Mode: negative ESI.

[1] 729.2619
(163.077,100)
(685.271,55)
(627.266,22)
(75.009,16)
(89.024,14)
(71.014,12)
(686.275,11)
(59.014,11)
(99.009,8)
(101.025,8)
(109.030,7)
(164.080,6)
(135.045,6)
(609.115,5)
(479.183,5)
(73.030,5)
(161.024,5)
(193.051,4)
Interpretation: Ion C33H45O18-, likely [M-H]- of C33H46O18; structure open. Energy setting: 27.5.
Peak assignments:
- 685.271 C32H45O16-
- 193.051 C10H9O4-
- 163.077 C10H11O2-
- 161.024 C9H5O3-
- 135.045 C8H7O2-
- 109.030 C6H5O2-
- 101.025 C4H5O3-
- 99.009 C4H3O3-
- 89.024 C3H5O3-
- 75.009 C2H3O3-
- 73.030 C3H5O2-
- 71.014 C3H3O2-
- 59.014 C2H3O2-

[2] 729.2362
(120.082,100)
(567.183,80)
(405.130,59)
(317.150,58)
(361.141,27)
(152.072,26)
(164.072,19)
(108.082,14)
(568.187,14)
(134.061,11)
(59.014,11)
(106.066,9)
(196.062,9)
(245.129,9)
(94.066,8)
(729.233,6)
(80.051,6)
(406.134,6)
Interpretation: Precursor loses C12H20O10 to 405.130. Low-mass fragments fit 152.072 C8H10NO2-, 134.061 C8H8NO-, 120.082 C8H10N-, 108.082 C7H10N-, 106.066 C7H8N-, 94.066 C6H8N-, 80.051 C5H6N-, 59.014 C2H3O2-. Formula: undetermined. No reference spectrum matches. Energy setting: 27.5.

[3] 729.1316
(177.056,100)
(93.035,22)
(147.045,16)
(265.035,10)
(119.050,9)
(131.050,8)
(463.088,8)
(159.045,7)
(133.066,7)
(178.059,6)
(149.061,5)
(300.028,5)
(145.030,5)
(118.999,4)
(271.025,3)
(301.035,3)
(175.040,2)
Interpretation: Low-mass fragments fit 133.066 C9H9O-, 119.050 C8H7O-, 93.035 C6H5O-. Often a marker: 93.035 (phenolate); isomers are possible. Formula: undetermined. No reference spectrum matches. Energy setting: 27.5.

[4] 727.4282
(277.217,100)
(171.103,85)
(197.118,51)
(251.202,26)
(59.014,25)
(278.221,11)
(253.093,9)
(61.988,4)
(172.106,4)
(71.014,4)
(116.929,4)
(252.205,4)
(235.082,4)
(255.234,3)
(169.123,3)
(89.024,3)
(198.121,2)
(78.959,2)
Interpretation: Low-mass fragments fit 171.103 C9H15O3-, 59.014 C2H3O2-. Formula: undetermined. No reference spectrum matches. Energy setting: 27.5.

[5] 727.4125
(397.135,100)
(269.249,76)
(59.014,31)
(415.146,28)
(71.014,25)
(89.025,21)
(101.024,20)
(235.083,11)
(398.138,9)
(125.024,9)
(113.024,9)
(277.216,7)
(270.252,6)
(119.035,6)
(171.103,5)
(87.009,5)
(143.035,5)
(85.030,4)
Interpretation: Tentative composition C34H63O16-. Energy setting: 27.5.
Peak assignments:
- 415.146 C15H27O13-
- 269.249 C17H33O2-
- 235.083 C9H15O7-
- 171.103 C9H15O3-
- 143.035 C6H7O4-
- 125.024 C6H5O3-
- 119.035 C4H7O4-
- 113.024 C5H5O3-
- 101.024 C4H5O3-
- 89.025 C3H5O3-
- 87.009 C3H3O3-
- 85.030 C4H5O2-
- 71.014 C3H3O2-
- 59.014 C2H3O2-

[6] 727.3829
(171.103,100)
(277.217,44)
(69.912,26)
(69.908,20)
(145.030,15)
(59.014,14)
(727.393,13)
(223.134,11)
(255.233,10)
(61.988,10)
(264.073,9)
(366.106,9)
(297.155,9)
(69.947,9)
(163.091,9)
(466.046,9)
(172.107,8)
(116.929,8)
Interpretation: Low-mass fragments fit 171.103 C9H15O3-, 59.014 C2H3O2-. Formula: undetermined. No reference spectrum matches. Energy setting: 27.5.

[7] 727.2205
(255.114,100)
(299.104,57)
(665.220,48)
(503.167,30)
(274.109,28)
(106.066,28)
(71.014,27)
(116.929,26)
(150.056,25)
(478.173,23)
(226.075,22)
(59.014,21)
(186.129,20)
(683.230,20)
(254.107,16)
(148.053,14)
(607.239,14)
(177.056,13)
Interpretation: Low-mass fragments fit 106.066 C7H8N-, 71.014 C3H3O2-, 59.014 C2H3O2-. Formula: undetermined. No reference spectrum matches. Energy setting: 27.5.

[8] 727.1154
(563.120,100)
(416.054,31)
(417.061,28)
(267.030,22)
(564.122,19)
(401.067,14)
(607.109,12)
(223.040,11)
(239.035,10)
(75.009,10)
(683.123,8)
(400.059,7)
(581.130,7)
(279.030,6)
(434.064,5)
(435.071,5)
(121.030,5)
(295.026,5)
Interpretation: Ion C33H27O19-, likely [M-H]- of C33H28O19; structure open. Energy setting: 27.5.

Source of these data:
Study organism: Nephrolepis auriculata
MS platform: Q Exactive
Title: Reference metabolome of Nephrolepis auriculata, several tissues, redundant spectra removed
